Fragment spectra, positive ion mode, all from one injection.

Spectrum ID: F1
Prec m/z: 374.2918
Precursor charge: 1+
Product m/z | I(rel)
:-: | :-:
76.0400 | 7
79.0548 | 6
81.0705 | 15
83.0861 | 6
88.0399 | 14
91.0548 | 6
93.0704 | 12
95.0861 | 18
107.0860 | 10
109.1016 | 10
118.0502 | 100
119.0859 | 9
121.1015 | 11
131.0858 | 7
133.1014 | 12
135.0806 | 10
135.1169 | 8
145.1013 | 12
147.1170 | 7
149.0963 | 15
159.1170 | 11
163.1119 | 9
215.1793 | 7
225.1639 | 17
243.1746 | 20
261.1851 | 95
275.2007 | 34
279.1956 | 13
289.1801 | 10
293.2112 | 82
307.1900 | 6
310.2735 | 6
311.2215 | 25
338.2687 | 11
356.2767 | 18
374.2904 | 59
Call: Best ion formula, uncertain: C20H40NO5+. Confidence 0.63. Eluted at 492 s.
Fragment ions: 374.2904: C20H40NO5+ precursor; 338.2687: C20H36NO3+; 311.2215: C18H31O4+; 310.2735: C19H36NO2+; 293.2112: C18H29O3+; 279.1956: C17H27O3+; 275.2007: C18H27O2+; 261.1851: C17H25O2+; 243.1746: C17H23O+; 163.1119: C11H15O+; 159.1170: C12H15+; 149.0963: C10H13O+; 147.1170: C11H15+; 145.1013: C11H13+; 135.1169: C10H15+; 135.0806: C9H11O+; 133.1014: C10H13+; 131.0858: C10H11+; 121.1015: C9H13+; 119.0859: C9H11+; 118.0502: C4H8NO3+; 109.1016: C8H13+; 107.0860: C8H11+; 95.0861: C7H11+; 93.0704: C7H9+; 91.0548: C7H7+; 88.0399: C3H6NO2+; 83.0861: C6H11+; 81.0705: C6H9+; 79.0548: C6H7+; 76.0400: C2H6NO2+

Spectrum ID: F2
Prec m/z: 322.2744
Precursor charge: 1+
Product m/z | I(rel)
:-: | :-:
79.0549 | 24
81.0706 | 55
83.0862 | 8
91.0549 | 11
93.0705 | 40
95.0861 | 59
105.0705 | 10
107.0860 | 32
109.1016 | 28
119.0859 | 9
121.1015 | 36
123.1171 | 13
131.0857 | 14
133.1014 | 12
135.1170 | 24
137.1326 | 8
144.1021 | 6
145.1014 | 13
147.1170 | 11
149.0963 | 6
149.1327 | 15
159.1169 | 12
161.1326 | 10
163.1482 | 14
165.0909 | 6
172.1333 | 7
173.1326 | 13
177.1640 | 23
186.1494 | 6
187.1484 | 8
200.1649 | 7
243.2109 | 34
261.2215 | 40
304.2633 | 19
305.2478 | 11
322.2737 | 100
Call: Tentatively the lipid NAE 18:3 (C20H35NO2, [M+H]+). Confidence 0.58. Eluted at 495 s.
Fragment ions: 322.2737: C20H36NO2+ precursor; 305.2478: C20H33O2+; 304.2633: C20H34NO+; 261.2215: C18H29O+; 243.2109: C18H27+; 200.1649: C11H22NO2+; 186.1494: C10H20NO2+; 177.1640: C13H21+; 173.1326: C13H17+; 172.1333: C9H18NO2+; 165.0909: C10H13O2+; 163.1482: C12H19+; 161.1326: C12H17+; 159.1169: C12H15+; 149.1327: C11H17+; 149.0963: C10H13O+; 147.1170: C11H15+; 145.1014: C11H13+; 144.1021: C7H14NO2+; 137.1326: C10H17+; 135.1170: C10H15+; 133.1014: C10H13+; 131.0857: C10H11+; 123.1171: C9H15+; 121.1015: C9H13+; 119.0859: C9H11+; 109.1016: C8H13+; 107.0860: C8H11+; 105.0705: C8H9+; 95.0861: C7H11+; 93.0705: C7H9+; 91.0549: C7H7+; 83.0862: C6H11+; 81.0706: C6H9+; 79.0549: C6H7+

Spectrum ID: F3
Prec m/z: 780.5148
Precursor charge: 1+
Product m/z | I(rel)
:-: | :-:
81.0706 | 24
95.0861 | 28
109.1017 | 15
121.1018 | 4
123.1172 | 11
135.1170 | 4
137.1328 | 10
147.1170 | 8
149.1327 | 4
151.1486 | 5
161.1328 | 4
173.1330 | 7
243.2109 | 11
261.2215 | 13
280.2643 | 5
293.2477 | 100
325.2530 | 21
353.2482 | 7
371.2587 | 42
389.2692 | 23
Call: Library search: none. No confident formula. By mass alone: 173.1330 C13H17+, 151.1486 C11H19+, 147.1170 C11H15+, 137.1328 C10H17+, 123.1172 C9H15+, 109.1017 C8H13+, 95.0861 C7H11+, 81.0706 C6H9+. Eluted at 496 s.

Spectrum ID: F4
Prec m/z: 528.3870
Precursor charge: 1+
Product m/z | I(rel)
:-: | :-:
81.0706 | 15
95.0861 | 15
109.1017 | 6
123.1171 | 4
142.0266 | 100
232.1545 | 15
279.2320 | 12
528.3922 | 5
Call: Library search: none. Candidate ion formulas, none certain: C27H55NNaO7+ 0.12. By mass alone: 109.1017 C8H13+, 95.0861 C7H11+, 81.0706 C6H9+. Eluted at 498 s.

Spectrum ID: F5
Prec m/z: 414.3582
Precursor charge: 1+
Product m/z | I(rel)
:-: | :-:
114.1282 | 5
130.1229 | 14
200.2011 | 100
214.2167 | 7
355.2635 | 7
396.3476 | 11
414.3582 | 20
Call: Best ion formula, uncertain: C24H48NO4+. A better scan would help confirm this. Confidence 0.89. Eluted at 498 s.
Fragment ions: 414.3582: C24H48NO4+ precursor; 396.3476: C24H46NO3+; 214.2167: C13H28NO+; 200.2011: C12H26NO+; 130.1229: C7H16NO+; 114.1282: C7H16N+

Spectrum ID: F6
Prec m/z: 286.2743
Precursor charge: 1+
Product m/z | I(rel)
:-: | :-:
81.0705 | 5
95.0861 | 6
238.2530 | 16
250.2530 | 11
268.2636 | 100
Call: Ion C17H36NO2+, likely [M+H]+ of C17H35NO2; structure open. Likely class: Organooxygen compounds. Confidence 1.00. Eluted at 498 s.
Fragment ions: 268.2636: C17H34NO+; 250.2530: C17H32N+; 238.2530: C16H32N+; 95.0861: C7H11+; 81.0705: C6H9+

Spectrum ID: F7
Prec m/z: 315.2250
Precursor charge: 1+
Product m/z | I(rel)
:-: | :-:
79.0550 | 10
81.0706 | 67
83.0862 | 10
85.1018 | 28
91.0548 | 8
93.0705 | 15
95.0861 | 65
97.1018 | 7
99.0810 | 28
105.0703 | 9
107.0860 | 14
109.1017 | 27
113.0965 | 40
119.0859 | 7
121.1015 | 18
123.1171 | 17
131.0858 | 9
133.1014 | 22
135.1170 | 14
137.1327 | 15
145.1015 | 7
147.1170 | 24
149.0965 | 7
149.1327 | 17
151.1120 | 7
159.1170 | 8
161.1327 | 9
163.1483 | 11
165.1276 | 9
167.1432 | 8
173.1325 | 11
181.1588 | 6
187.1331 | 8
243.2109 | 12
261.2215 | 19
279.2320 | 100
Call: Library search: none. No confident formula. By mass alone: 113.0965 C7H13O+, 109.1017 C8H13+, 107.0860 C8H11+, 105.0703 C8H9+, 99.0810 C6H11O+, 97.1018 C7H13+, 95.0861 C7H11+, 93.0705 C7H9+, 91.0548 C7H7+, 85.1018 C6H13+, 83.0862 C6H11+, 81.0706 C6H9+, 79.0550 C6H7+. Eluted at 499 s.

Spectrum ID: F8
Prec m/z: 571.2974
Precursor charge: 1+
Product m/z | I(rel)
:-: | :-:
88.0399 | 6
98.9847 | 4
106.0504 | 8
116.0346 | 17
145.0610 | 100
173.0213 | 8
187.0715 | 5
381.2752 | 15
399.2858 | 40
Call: Best ion formula, uncertain: C24H48N2O11P+. Likely class: Carboxylic acids and derivatives. Confidence 0.66. Eluted at 500 s.
Fragment ions: 399.2858: C21H39N2O5+; 381.2752: C21H37N2O4+; 187.0715: C7H11N2O4+; 173.0213: C3H10O6P+; 145.0610: C5H9N2O3+; 116.0346: C4H6NO3+; 106.0504: C3H8NO3+; 98.9847: H4O4P+; 88.0399: C3H6NO2+

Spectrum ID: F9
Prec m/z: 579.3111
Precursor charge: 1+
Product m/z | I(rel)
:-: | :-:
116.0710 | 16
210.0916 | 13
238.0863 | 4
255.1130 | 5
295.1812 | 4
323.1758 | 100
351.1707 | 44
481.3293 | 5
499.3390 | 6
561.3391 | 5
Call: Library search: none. Candidate ion formulas, none certain: C30H47N2O7S+ 0.12. By mass alone: 116.0710 C5H10NO2+. Eluted at 500 s.

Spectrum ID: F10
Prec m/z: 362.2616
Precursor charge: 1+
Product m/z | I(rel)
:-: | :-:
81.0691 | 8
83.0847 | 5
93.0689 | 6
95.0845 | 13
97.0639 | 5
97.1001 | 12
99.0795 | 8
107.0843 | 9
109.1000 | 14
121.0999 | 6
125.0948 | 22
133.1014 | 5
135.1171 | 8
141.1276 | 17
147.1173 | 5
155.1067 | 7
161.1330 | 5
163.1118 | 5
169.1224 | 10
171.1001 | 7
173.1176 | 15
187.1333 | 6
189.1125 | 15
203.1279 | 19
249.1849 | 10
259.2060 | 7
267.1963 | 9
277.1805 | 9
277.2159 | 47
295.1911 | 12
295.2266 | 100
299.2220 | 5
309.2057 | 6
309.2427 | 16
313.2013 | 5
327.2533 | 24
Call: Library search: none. No confident formula. By mass alone: 161.1330 C12H17+, 147.1173 C11H15+, 141.1276 C9H17O+, 135.1171 C10H15+. Eluted at 501 s.

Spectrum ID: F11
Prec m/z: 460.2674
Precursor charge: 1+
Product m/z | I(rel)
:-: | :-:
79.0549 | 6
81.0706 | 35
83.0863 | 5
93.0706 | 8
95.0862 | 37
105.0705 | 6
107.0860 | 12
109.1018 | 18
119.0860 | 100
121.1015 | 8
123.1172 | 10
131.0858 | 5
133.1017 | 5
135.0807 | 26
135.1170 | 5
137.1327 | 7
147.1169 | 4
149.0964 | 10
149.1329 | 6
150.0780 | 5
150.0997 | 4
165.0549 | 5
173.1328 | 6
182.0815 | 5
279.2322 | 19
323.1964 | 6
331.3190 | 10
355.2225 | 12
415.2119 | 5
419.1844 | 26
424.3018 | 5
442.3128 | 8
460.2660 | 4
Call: Best ion formula, uncertain: C24H39NNaO6+. Another ion of the same compound would help confirm this. Confidence 0.55. Eluted at 501 s.
Fragment ions: 460.2660: C24H39NNaO6+ precursor; 415.2119: C22H32NaO6+; 279.2322: C18H31O2+; 182.0815: C9H12NO3+; 173.1328: C13H17+; 165.0549: C9H9O3+; 149.1329: C11H17+; 149.0964: C10H13O+; 147.1169: C11H15+; 137.1327: C10H17+; 135.1170: C10H15+; 135.0807: C9H11O+; 133.1017: C10H13+; 131.0858: C10H11+; 123.1172: C9H15+; 121.1015: C9H13+; 119.0860: C9H11+; 109.1018: C8H13+; 107.0860: C8H11+; 105.0705: C8H9+; 95.0862: C7H11+; 93.0706: C7H9+; 83.0863: C6H11+; 81.0706: C6H9+; 79.0549: C6H7+

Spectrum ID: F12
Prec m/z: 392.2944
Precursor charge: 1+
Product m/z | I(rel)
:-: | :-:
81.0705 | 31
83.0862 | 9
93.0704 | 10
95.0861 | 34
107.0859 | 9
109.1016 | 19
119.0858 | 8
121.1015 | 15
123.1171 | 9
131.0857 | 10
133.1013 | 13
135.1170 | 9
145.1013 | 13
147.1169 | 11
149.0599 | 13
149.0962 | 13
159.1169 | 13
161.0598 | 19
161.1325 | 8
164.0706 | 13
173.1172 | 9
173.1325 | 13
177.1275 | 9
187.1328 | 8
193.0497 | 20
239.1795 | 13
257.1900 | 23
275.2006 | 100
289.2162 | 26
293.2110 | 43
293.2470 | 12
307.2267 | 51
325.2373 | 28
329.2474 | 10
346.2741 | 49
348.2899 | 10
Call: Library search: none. No confident formula. By mass alone: 173.1325 C13H17+, 161.1325 C12H17+, 159.1169 C12H15+, 147.1169 C11H15+, 145.1013 C11H13+, 135.1170 C10H15+, 133.1013 C10H13+, 131.0857 C10H11+, 123.1171 C9H15+, 121.1015 C9H13+, 119.0858 C9H11+, 109.1016 C8H13+, 107.0859 C8H11+, 95.0861 C7H11+, 93.0704 C7H9+, 83.0862 C6H11+, 81.0705 C6H9+. Eluted at 503 s.

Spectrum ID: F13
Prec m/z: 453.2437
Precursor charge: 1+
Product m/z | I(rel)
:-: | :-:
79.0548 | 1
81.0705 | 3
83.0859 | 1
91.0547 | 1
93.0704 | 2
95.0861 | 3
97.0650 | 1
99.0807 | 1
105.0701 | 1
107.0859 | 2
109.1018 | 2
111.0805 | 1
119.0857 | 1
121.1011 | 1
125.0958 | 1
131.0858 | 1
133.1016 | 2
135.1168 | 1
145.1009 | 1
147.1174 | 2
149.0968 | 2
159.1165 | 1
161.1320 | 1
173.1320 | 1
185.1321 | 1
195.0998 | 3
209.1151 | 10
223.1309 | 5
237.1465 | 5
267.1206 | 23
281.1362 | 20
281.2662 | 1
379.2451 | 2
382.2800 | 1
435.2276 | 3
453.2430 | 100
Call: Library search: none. No confident formula. By mass alone: 159.1165 C12H15+, 149.0968 C10H13O+, 147.1174 C11H15+, 145.1009 C11H13+, 135.1168 C10H15+, 133.1016 C10H13+, 131.0858 C10H11+, 121.1011 C9H13+, 109.1018 C8H13+, 107.0859 C8H11+, 105.0701 C8H9+, 99.0807 C6H11O+, 97.0650 C6H9O+, 95.0861 C7H11+, 93.0704 C7H9+, 83.0859 C6H11+, 81.0705 C6H9+, 79.0548 C6H7+. Eluted at 503 s.

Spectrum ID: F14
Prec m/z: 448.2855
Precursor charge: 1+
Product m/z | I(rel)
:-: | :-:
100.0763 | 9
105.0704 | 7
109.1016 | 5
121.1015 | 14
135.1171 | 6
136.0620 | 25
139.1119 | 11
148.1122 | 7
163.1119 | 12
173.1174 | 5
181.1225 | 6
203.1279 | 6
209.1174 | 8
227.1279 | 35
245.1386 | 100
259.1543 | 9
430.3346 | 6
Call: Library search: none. No confident formula. By mass alone: 148.1122 C10H14N+, 139.1119 C9H15O+, 136.0620 C5H6N5+, 135.1171 C10H15+, 121.1015 C9H13+, 109.1016 C8H13+, 105.0704 C8H9+, 100.0763 C5H10NO+. Possible markers: 136.0620 (protonated adenine). Eluted at 503 s.

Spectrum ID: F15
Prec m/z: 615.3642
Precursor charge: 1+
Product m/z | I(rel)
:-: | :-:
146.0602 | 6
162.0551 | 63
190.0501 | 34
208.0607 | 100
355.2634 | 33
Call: Best ion formula, uncertain: C34H51N2O8+. Likely class: Steroids and steroid derivatives. Confidence 0.65. Eluted at 504 s.
Fragment ions: 355.2634: C24H35O2+; 208.0607: C10H10NO4+; 190.0501: C10H8NO3+; 162.0551: C9H8NO2+; 146.0602: C9H8NO+

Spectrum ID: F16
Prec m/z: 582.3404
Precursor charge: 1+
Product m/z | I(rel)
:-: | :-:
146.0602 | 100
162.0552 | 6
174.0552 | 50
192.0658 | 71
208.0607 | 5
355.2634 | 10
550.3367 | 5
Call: Ion C34H48NO7+, likely [M+H]+ of C34H47NO7; structure open. Likely class: Steroids and steroid derivatives. A better scan would help confirm this. Confidence 0.87. Eluted at 505 s.
Fragment ions: 355.2634: C24H35O2+; 208.0607: C10H10NO4+; 192.0658: C10H10NO3+; 174.0552: C10H8NO2+; 162.0552: C9H8NO2+; 146.0602: C9H8NO+
Possible structures for C34H47NO7 [M+H]+ (probability): CC(CCC(=O)O)C1CCC2C3C(O)CC4CC(OC(=O)CC5C(=O)Nc6ccccc65)CCC4(C)C3CC(O)C12C (in silico): 13%; none of these: 87%

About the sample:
Organism or sample type: Mus musculus
Acquired on: Q Exactive
Preparation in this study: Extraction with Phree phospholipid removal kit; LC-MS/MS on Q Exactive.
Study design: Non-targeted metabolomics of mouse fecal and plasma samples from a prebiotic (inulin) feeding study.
Sample metadata: extract: Phree phospholipid removal kit; material: feces; treatment: inulin prebiotic
Title: Plasma and Fecal Samples
Repository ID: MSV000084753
